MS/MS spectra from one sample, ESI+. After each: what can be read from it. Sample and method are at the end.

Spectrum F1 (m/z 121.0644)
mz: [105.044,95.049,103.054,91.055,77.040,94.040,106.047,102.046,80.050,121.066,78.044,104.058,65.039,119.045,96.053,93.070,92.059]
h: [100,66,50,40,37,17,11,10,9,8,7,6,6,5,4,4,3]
assignment: [null,"C6H7O+","C8H7+","C7H7+","C6H5+",null,null,null,null,"C8H9O+ precursor",null,null,"C5H5+",null,null,"C7H9+",null]
-> Composition C8H9O+; not identified further. Confidence 1.00. Eluted at 0.4 min.

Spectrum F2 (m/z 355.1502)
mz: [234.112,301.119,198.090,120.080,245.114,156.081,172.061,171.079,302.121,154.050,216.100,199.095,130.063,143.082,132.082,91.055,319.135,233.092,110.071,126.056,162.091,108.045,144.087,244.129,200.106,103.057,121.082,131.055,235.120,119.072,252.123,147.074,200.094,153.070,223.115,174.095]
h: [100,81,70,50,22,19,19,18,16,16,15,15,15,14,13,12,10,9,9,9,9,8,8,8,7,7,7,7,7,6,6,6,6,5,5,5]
assignment: ["C13H16NO3+","C16H17N2O4+","C13H12NO+","C8H10N+",null,"C11H10N+","C7H10NO4+","C12H11O+",null,"C7H8NO3+","C13H14NO2+",null,null,"C6H11N2O2+",null,"C7H7+",null,"C12H13N2O3+",null,"C6H8NO2+","C10H12NO+","C6H6NO+",null,null,"C13H14NO+",null,null,null,null,null,"C13H18NO4+","C5H11N2O3+",null,"C12H9+","C9H19O6+",null]
-> Likely formula C16H22N2O7 ([M+H]+, ion C16H23N2O7+). Confidence 0.85. Eluted at 0.8 min.

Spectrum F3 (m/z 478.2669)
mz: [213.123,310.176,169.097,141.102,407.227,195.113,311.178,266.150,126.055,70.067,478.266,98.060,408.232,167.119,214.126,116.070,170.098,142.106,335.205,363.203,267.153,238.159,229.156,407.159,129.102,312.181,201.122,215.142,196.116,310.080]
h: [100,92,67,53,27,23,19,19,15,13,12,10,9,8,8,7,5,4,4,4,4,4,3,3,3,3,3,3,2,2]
assignment: ["C10H17N2O3+",null,"C8H13N2O2+","C7H13N2O+","C20H31N4O5+","C10H15N2O2+",null,null,"C6H8NO2+",null,"C23H36N5O6+ precursor","C5H8NO+",null,"C9H15N2O+",null,"C5H10NO2+",null,null,"C17H27N4O3+","C18H27N4O4+",null,null,null,null,null,null,null,null,null,null]
-> Likely CC(N)C(=O)N1CCCC1C(=O)N1CCCC1C(=O)N1CCCC1C(=O)N1CCCC1C(=O)O or a close isomer (C23H35N5O6, [M+H]+). Likely class: Polypeptides. Confidence 0.74. Eluted at 0.7 min.
Ranked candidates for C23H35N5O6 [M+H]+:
  0.74 CC(N)C(=O)N1CCCC1C(=O)N1CCCC1C(=O)N1CCCC1C(=O)N1CCCC1C(=O)O
  0.26 something else

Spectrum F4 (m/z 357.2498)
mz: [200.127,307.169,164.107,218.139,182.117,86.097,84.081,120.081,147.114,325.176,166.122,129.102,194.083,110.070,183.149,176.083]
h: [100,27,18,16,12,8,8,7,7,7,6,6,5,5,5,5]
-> By mass alone: 86.097 C5H12N+, 84.081 C5H10N+. Eluted at 1.4 min.

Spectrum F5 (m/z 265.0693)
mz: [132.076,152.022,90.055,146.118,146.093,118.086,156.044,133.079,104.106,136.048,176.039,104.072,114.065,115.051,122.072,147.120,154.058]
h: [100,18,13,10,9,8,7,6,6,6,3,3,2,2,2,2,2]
assignment: ["C4H10N3O2+","C4H7KN3O+","C3H8NO2+",null,"C5H12N3O2+","C5H12NO2+",null,null,null,null,null,null,null,null,null,null,null]
-> Likely Carnosine, NCCC(=O)NC(Cc1cnc[nH]1)C(=O)O (C9H14N4O3, [M+K]+). Likely class: Peptidomimetics. This ion alone may not settle the call. Confidence 0.81. Eluted at 0.2 min.

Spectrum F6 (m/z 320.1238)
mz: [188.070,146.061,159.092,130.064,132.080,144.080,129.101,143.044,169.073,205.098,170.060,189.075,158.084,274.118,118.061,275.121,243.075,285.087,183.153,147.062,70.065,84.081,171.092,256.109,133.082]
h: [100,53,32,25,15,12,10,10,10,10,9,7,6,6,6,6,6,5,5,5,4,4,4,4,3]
assignment: ["C11H10NO2+","C9H8NO+","C10H11N2+","C9H8N+","C9H10N+","C10H10N+","C6H13N2O+","C5H7N2O3+",null,"C11H13N2O2+","C11H8NO+",null,null,"C14H16N3O3+","C3H8N3O2+",null,"C13H11N2O3+","C15H13N2O4+",null,null,"C4H8N+","C5H10N+","C11H11N2+",null,null]
-> Tentatively aspartyltryptophan, NC(CC(=O)O)C(=O)NC(Cc1c[nH]c2ccccc12)C(=O)O or a related isomer (C15H17N3O5, [M+H]+). Likely class: Carboxylic acids and derivatives. Confidence 0.62. Eluted at 1.8 min.
Ranked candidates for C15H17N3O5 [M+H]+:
  0.62 aspartyltryptophan, NC(CC(=O)O)C(=O)NC(Cc1c[nH]c2ccccc12)C(=O)O
  0.04 NC(CC(=O)NC(Cc1c[nH]c2ccccc12)C(=O)O)C(=O)O
  0.34 something else

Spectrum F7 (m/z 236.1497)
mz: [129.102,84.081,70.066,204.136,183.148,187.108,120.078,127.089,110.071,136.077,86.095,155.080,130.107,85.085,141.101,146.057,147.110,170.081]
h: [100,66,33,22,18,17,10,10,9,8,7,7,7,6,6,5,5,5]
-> By mass alone: 86.095 C5H12N+, 84.081 C5H10N+, 70.066 C4H8N+. Eluted at 0.5 min.

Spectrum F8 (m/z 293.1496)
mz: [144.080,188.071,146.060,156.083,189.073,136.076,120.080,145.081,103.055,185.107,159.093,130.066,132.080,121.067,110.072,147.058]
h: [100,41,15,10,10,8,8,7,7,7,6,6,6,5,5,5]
assignment: ["C10H10N+","C11H10NO2+","C9H8NO+",null,null,"C8H10NO+","C8H10N+",null,"C8H7+","C12H13N2+",null,"C9H8N+","C9H10N+",null,null,null]
-> Best ion formula, uncertain: C15H21N2O4+. Confidence 0.66. Eluted at 1.4 min.
Ranked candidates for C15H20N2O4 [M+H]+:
  0.15 NCCc1cn(C2OC(CO)C(O)C2O)c2ccccc12 (in silico)
  0.85 something else

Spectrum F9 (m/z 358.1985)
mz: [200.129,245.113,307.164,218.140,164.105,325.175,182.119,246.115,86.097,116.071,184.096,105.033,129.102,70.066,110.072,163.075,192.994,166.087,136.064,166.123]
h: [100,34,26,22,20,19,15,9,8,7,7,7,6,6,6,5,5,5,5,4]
assignment: ["C10H18NO3+","C10H17N2O5+",null,null,"C10H14NO+",null,"C10H16NO2+",null,"C5H12N+","C5H10NO2+","C9H14NO3+","C7H5O+","C6H13N2O+","C4H8N+","C5H8N3+","C10H11O2+",null,"C9H12NO2+",null,"C10H16NO+"]
-> Best ion formula, uncertain: C16H28N3O6+. This spectrum alone may not be enough to confirm it. Confidence 0.64. Eluted at 1.1 min.

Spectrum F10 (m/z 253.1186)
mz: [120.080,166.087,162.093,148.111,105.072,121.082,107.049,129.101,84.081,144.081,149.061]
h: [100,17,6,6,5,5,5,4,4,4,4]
assignment: ["C8H10N+","C9H12NO2+",null,"C10H14N+",null,null,"C7H7O+","C6H13N2O+","C5H10N+",null,null]
-> Tentatively Ser-phe, NC(CO)C(=O)NC(Cc1ccccc1)C(=O)O or a related isomer (C12H16N2O4, [M+H]+). Likely class: Carboxylic acids and derivatives. Confidence 0.66. Eluted at 0.8 min.
Ranked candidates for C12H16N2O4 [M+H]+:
  0.66 Ser-phe, NC(CO)C(=O)NC(Cc1ccccc1)C(=O)O
  0.34 something else

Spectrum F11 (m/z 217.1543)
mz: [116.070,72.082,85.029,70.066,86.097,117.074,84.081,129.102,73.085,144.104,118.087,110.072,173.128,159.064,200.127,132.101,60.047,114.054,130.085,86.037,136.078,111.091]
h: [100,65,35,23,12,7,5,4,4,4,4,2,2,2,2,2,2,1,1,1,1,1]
assignment: ["C5H10NO2+","C4H10N+","C4H5O2+","C4H8N+","C5H12N+",null,"C5H10N+","C6H13N2O+",null,null,null,null,null,null,null,null,null,null,null,null,null,null]
-> Likely formula C10H20N2O3 ([M+H]+, ion C10H21N2O3+). Likely class: Carboxylic acids and derivatives. Confidence 0.86. Eluted at 0.5 min.
Ranked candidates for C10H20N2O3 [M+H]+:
  0.21 Valylvaline, CC(C)C(N)C(=O)NC(C(=O)O)C(C)C
  0.03 2-(2-aminopentanoylamino)-3-methylbutanoic acid, CCCC(N)C(=O)NC(C(=O)O)C(C)C
  0.76 something else

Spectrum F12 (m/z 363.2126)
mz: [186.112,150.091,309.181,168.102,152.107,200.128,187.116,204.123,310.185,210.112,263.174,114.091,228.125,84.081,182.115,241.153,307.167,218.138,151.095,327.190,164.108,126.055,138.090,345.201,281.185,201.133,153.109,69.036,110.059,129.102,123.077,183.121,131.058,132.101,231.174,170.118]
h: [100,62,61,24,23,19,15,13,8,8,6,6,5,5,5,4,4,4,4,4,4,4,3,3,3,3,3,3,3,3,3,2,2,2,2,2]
assignment: ["C9H16NO3+","C9H12NO+","C16H25N2O4+","C9H14NO2+","C9H14NO+","C10H18NO3+",null,"C9H18NO4+",null,null,"C15H23N2O2+","C6H12NO+",null,"C5H10N+","C10H16NO2+","C12H21N2O3+",null,"C10H20NO4+",null,"C16H27N2O5+","C10H14NO+",null,null,null,null,null,null,null,null,null,null,null,null,null,null,null]
-> Likely formula C16H30N2O7 ([M+H]+, ion C16H31N2O7+). Confidence 0.88. Eluted at 1.6 min.

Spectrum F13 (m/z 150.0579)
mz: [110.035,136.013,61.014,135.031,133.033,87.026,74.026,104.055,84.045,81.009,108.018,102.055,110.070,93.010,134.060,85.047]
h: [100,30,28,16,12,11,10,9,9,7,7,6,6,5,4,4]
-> Best ion formula, uncertain: C5H12NO2S+. Some main peaks are unassigned, so the spectrum may be mixed. Eluted at 0.3 min.

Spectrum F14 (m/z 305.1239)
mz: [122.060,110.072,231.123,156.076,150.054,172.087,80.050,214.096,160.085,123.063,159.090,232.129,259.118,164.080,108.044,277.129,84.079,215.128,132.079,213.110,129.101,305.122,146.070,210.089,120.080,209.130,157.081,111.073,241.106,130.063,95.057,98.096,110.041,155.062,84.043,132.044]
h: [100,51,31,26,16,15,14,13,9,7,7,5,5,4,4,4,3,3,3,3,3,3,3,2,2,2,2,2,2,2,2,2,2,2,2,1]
assignment: ["C7H8NO+","C5H8N3+","C12H15N4O+","C6H10N3O2+","C8H8NO2+","C10H10N3+","C5H6N+","C12H12N3O+","C9H10N3+",null,"C10H11N2+",null,"C13H15N4O2+","C8H10N3O+",null,null,null,null,null,null,null,"C14H17N4O4+ precursor",null,null,null,null,null,null,null,null,null,null,null,null,null,null]
-> Likely formula C14H16N4O4 ([M+H]+, ion C14H17N4O4+). Likely class: Carboxylic acids and derivatives. Confidence 0.83. Eluted at 0.7 min.
Ranked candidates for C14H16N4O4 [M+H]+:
  0.14 O=Cc1cccn1CCC(=O)NC(Cc1cnc[nH]1)C(=O)O (in silico)
  0.03 CC(=O)c1cccn1CC(=O)NC(Cc1cnc[nH]1)C(=O)O (in silico)
  0.83 something else

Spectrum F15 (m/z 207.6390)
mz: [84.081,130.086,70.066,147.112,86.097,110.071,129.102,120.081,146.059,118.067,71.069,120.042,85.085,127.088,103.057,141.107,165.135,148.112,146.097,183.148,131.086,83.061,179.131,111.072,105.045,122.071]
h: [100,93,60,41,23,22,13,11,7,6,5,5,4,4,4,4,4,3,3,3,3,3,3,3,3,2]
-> Unknown. Eluted at 0.4 min.

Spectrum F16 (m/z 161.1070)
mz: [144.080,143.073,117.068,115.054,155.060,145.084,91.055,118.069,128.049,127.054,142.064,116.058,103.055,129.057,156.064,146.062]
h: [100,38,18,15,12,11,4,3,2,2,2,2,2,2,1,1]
assignment: ["C10H10N+",null,"C9H9+","C9H7+",null,null,"C7H7+",null,null,null,null,null,null,null,null,null]
-> Likely Tryptamine, NCCc1c[nH]c2ccccc12 (C10H12N2, [M+H]+). Likely class: Indoles and derivatives. Confidence 0.83. Eluted at 1.2 min.
Ranked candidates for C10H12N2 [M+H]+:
  0.83 Tryptamine, NCCc1c[nH]c2ccccc12
  0.17 something else

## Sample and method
Source given for the study: food metagenome
Acquired on: maXis
Material: Chuck_roast_raw
Project: Qemistree Food data set with inputs
Accession: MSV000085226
